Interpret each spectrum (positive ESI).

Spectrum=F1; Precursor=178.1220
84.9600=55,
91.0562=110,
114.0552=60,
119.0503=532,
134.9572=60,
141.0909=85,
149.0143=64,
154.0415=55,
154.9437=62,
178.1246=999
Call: Best ion formula, uncertain: C11H16NO+. Retention time: 1.9 min.

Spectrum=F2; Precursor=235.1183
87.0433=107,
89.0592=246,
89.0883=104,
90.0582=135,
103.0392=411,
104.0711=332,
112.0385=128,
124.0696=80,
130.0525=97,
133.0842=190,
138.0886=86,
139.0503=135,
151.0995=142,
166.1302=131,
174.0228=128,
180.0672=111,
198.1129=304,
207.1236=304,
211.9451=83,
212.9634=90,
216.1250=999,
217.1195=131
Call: Best ion formula, uncertain: C10H19O6+. This spectrum alone may not be enough to confirm it. Retention time: 2.1 min.

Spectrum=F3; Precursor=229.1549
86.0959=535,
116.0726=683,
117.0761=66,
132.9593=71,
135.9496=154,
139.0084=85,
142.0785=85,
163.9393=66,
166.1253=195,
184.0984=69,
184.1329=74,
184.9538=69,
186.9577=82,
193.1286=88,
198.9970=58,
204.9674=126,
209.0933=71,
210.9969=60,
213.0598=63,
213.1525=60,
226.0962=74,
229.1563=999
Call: C11H21N2O3+; most likely C11H20N2O3 as [M+H]+. No structure assigned. Retention time: 2.0 min.

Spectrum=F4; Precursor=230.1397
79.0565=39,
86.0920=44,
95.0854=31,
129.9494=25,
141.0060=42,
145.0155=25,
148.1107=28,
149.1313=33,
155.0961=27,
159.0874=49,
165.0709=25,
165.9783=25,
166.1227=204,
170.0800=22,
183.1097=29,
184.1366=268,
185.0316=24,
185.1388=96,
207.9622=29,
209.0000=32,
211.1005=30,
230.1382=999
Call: Best ion formula, uncertain: C11H20NO4+. A better scan would help confirm this. Retention time: 1.9 min.

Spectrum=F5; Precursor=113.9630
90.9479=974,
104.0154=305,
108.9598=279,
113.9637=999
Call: Probably not a sample metabolite as such: iron adduct ion, FeC2H4NO+. A better scan would help confirm this. (p = 0.93). Retention time: 1.8 min.

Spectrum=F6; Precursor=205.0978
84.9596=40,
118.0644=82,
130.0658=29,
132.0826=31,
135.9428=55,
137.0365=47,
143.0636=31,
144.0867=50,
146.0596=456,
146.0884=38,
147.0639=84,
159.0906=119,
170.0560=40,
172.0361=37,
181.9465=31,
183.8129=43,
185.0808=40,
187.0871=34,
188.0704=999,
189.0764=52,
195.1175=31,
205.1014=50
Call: [M+H]+ of C11H12N2O2, probably Tryptophan, NC(Cc1c[nH]c2ccccc12)C(=O)O. Class: Indoles and derivatives. A better scan would help confirm this. (p = 0.86). Retention time: 1.8 min.
Ranked candidates for C11H12N2O2 [M+H]+: Tryptophan, NC(Cc1c[nH]c2ccccc12)C(=O)O: 86%; other: 14%
Peaks: 146.0596 C9H8NO+ loss of C2H5NO; 188.0704 C11H10NO2+ loss of NH3

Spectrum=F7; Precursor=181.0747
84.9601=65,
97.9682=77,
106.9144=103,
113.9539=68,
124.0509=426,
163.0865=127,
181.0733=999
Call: Best ion formula, uncertain: C10H10N2Na+. Another ion of the same compound would help confirm this. Retention time: 2.0 min.

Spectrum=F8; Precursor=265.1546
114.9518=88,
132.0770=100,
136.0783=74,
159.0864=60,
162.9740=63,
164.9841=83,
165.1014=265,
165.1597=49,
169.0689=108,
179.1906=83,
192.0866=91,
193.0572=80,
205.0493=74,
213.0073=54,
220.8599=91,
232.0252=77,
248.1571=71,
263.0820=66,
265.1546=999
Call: Best ion formula, uncertain: C14H21N2O3+. A better scan would help confirm this. Retention time: 1.9 min.

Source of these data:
Source: Homo sapiens
Instrument: maXis
Study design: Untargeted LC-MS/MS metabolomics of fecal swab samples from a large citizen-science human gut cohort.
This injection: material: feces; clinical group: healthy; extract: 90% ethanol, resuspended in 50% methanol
Data set: AmericanGut3K dataset
Repository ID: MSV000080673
